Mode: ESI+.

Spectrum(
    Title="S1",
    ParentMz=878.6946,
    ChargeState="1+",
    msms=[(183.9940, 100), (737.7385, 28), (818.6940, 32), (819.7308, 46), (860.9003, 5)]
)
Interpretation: Tentatively the lipid PC 44:3 (C52H98NO8P, [M+H-H2O]+). RT = 65.5 min

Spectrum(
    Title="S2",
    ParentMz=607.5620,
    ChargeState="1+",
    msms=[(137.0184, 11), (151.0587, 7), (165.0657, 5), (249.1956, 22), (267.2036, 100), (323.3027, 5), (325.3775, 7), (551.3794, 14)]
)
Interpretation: Composition C39H75O4+; not identified further. This scan alone may not settle the call. RT = 65.3 min

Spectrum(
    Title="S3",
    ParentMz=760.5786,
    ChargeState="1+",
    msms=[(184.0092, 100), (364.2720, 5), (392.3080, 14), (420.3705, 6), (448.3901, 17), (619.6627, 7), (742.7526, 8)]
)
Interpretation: Best ion formula, uncertain: C42H83NO8P+. RT = 65.6 min

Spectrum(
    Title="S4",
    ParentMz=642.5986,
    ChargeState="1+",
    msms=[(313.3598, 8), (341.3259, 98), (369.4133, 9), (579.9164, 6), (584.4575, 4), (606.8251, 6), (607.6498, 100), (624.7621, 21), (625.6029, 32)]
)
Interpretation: Best ion formula, uncertain: C39H80NO5+. This scan alone may not settle the call. RT = 65.3 min

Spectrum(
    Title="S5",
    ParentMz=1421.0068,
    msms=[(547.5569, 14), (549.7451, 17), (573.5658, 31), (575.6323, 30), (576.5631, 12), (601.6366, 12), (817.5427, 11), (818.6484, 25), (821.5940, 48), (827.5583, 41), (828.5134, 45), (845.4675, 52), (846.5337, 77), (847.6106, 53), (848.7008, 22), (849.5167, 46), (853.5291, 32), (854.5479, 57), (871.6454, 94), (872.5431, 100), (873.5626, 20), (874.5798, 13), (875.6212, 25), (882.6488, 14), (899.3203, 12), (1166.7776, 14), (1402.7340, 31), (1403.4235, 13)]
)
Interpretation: Best ion formula, uncertain: C77H146NO17P2+. What was isolated is the M+2 isotope of that ion. RT = 65.9 min

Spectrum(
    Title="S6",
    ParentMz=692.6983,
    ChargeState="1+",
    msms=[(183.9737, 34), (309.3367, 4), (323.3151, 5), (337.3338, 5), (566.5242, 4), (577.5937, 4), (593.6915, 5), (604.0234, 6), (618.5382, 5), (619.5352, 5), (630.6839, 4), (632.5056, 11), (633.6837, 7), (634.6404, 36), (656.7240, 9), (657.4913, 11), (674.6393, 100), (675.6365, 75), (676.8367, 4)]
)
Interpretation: Likely inorganic or metal-containing ion. RT = 65.8 min

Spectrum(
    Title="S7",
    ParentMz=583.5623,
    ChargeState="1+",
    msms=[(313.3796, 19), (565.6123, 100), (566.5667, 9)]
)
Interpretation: Best ion formula, uncertain: C37H75O4+. This scan alone may not settle the call. RT = 65.4 min

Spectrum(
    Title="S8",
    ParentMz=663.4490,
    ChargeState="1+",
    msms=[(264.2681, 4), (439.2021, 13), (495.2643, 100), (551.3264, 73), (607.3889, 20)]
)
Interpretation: Likely Tris(2,4-di-tert-butylphenyl)phosphate, CC(C)(C)c1ccc(OP(=O)(Oc2ccc(C(C)(C)C)cc2C(C)(C)C)Oc2ccc(C(C)(C)C)cc2C(C)(C)C)c(C(C)(C)C)c1 or a close isomer (C42H63O4P, [M+H]+). RT = 65.6 min.
Assigned peaks: 439.2021 = C26H32O4P+; 495.2643 = C30H40O4P+; 551.3264 = C34H48O4P+; 607.3889 = C38H56O4P+ loss of C4H8
Possible structures for C42H63O4P [M+H]+ (probability): Tris(2,4-di-tert-butylphenyl)phosphate, CC(C)(C)c1ccc(OP(=O)(Oc2ccc(C(C)(C)C)cc2C(C)(C)C)Oc2ccc(C(C)(C)C)cc2C(C)(C)C)c(C(C)(C)C)c1, p=40%; tris(3,5-ditert-butylphenyl) phosphate, CC(C)(C)c1cc(OP(=O)(Oc2cc(C(C)(C)C)cc(C(C)(C)C)c2)Oc2cc(C(C)(C)C)cc(C(C)(C)C)c2)cc(C(C)(C)C)c1, p=4%; something else, p=56%

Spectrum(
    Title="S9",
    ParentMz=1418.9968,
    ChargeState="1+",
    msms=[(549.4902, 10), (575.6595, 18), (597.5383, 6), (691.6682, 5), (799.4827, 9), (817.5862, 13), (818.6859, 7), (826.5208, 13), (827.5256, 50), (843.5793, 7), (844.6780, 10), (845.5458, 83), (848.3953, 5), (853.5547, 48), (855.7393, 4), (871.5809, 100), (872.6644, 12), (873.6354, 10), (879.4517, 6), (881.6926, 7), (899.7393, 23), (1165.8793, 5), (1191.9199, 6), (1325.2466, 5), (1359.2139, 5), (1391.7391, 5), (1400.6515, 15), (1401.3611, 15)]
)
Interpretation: Best ion formula, uncertain: C77H146NO17P2+. Some main peaks are unassigned, so the spectrum may be mixed. RT = 65.7 min

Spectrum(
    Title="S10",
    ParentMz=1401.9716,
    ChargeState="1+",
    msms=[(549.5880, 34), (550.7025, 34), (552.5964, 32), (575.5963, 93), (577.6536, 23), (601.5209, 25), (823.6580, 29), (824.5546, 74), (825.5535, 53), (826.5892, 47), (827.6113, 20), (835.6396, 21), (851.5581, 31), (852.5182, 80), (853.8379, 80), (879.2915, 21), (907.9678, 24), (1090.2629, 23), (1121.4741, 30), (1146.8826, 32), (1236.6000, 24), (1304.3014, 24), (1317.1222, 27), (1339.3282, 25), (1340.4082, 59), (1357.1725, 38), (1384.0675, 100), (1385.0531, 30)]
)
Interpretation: Best ion formula, uncertain: C77H143O17P2+. Another ion of the same compound would help confirm this. Some main peaks are unassigned, so the spectrum may be mixed. RT = 65.8 min

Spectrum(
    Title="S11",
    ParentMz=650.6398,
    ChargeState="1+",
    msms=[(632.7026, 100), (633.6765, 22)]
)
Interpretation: Best ion formula, uncertain: C42H84NO3+. This scan alone may not settle the call. RT = 65.7 min

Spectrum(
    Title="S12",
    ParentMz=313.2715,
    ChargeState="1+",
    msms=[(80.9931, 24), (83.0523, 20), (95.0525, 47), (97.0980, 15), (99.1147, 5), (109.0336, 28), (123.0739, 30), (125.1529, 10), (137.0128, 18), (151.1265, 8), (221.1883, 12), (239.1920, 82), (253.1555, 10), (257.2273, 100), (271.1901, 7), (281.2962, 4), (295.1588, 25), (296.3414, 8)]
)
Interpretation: Composition C19H37O3+; not identified further. This scan alone may not settle the call. Some main peaks are unassigned, so the spectrum may be mixed. RT = 65.5 min

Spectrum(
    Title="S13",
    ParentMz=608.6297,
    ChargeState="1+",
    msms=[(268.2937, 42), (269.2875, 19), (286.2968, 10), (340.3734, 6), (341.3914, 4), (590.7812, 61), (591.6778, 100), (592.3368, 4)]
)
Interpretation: Best ion formula, uncertain: C40H82NO2+. Some main peaks are unassigned, so the spectrum may be mixed. RT = 65.7 min

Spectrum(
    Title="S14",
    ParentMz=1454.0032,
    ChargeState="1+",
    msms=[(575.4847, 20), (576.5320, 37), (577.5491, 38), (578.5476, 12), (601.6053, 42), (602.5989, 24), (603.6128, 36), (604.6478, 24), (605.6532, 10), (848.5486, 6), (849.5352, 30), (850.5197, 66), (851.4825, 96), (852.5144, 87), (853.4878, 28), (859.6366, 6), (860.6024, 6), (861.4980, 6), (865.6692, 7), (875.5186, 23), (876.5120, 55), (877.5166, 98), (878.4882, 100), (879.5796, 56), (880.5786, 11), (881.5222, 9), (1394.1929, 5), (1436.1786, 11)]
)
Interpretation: Best ion formula, uncertain: C81H147O17P2+. Another ion of the same compound would help confirm this. Some main peaks are unassigned, so the spectrum may be mixed. RT = 66.1 min

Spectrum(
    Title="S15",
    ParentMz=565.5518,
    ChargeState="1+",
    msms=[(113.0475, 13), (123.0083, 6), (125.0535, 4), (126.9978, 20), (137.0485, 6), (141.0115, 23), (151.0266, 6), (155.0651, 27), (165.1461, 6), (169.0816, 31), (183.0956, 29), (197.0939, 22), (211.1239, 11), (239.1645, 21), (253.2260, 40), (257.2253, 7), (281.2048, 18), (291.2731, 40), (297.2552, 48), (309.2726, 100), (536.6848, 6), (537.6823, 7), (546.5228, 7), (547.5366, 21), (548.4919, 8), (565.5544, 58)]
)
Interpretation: Best ion formula, uncertain: C37H73O3+. Another ion of the same compound would help confirm this. Some main peaks are unassigned, so the spectrum may be mixed. RT = 65.4 min

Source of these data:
Species: Homo sapiens
Acquired on: LTQ Orbitrap Velos
Preparation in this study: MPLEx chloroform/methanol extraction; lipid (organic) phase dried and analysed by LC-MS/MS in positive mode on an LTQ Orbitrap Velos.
Method: lipidomics, positive mode
Material: Calu-3 2B4 cells
Time: 0 hours
Treatment: MERS-CoV delta35 mutant infection
Project: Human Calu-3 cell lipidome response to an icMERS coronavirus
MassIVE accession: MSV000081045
